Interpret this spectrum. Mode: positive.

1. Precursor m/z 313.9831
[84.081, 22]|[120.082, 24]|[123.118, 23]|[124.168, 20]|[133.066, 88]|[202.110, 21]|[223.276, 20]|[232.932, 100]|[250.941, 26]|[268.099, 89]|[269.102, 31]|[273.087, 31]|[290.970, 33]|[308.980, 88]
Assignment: Fragments with one fitting formula: 84.081 C5H10N+. Possible markers: 84.081 (lysine or pipecolate immonium). No formula scored well. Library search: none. Retention 2.5 min.

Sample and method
Species: Homo sapiens
Mass spectrometer: Q Exactive
Preparation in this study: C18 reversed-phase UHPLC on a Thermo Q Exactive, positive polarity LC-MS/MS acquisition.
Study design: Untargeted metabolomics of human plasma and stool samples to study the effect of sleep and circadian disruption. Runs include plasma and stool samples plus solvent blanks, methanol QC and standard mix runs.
Material: blood plasma
Method: C18 RP-UHPLC, positive mode, Q Exactive
Data set: ONR HumanStudy
Repository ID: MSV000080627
